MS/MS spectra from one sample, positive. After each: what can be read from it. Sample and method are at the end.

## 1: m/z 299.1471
67.0543 40 C5H7+
71.0491 50 C4H7O+
76.0392 75
81.0699 64 C6H9+
83.0855 45 C6H11+
93.0698 45 C7H9+
95.0492 41 C6H7O+
95.0854 86 C7H11+
99.0440 133 C5H7O2+
101.0597 39 C5H9O2+
107.0491 156 C7H7O+
107.0855 54 C8H11+
109.0648 51 C7H9O+
109.1012 57 C8H13+
111.0805 47 C7H11O+
119.0854 40 C9H11+
123.0802 42 C8H11O+
125.0961 41 C8H13O+
127.1116 77 C8H15O+
133.1011 78 C10H13+
137.0960 55 C9H13O+
151.1117 41 C10H15O+
155.1063 57 C9H15O2+
161.0957 41 C11H13O+
165.0908 38 C10H13O2+
183.1013 90 C10H15O3+
195.1014 59 C11H15O3+
221.1533 40
223.1327 70 C13H19O3+ (loss of H5NaO3)
223.1685 40
247.1317 62
263.1640 56
265.1431 120
282.1794 53
283.1527 68
299.1464 999 precursor
Tentatively the lipid MG 10:1;O2 (C13H24O6, [M+Na]+). Another ion of the same compound would help confirm this. Estimated probability 0.61. Retention 227 s.

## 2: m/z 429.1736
59.0494 15 C3H7O+
71.0492 14 C4H7O+
81.0699 26 C6H9+
83.0491 15 C5H7O+
85.0647 14 C5H9O+
89.0597 30 C4H9O2+
95.0491 17 C6H7O+
95.0854 17 C7H11+
97.0648 14 C6H9O+
99.0440 36 C5H7O2+
107.0854 20 C8H11+
109.0648 25 C7H9O+
111.0804 14 C7H11O+
123.0804 22 C8H11O+
123.1168 29 C9H15+
125.0959 24 C8H13O+
127.0755 16 C7H11O2+
133.0860 18 C6H13O3+
135.0804 15 C9H11O+
139.0755 14 C8H11O2+
143.0937 15
149.0956 16 C10H13O+
153.0905 15 C9H13O2+
155.0702 33 C8H11O3+
159.0652 18 C7H11O4+
165.0910 18 C10H13O2+
183.1021 14 C10H15O3+
213.0731 196 C8H14NaO5+
216.1228 30
217.1066 61 C10H17O5+
234.0861 27 C11H15NaO4+•
239.0889 68 C10H16NaO5+
311.1849 15 C17H27O5+
322.1750 23
349.2015 16
429.1714 999 precursor
Ion C18H30NaO10+, likely [M+Na]+ of C18H30O10; structure open. This scan alone may not settle the call. Estimated probability 0.74. Retention 227 s.

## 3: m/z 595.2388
111.0440 37
125.0595 32
139.0390 34
145.0856 42 C7H13O3+
151.0388 999 C8H7O3+
152.0422 37
169.0493 137 C8H9O4+
193.0858 42 C11H13O3+
247.1324 48 C15H19O3+
265.1432 242 C15H21O4+
295.0806 60 C14H15O7+
313.0915 105 C14H17O8+
Best ion formula, uncertain: C29H39O13+. Estimated probability 0.81. Retention 227 s.

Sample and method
Source given for the study: built environment
Mass spectrometer: Q Exactive
Preparation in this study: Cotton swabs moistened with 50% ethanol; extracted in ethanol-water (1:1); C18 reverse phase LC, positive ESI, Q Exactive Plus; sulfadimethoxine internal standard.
Setting: research building
Extract: 50% ethanol
Surface location: building_door_handle
Method: C18 positive ESI Q Exactive Plus
Material: metal surface swab
Project: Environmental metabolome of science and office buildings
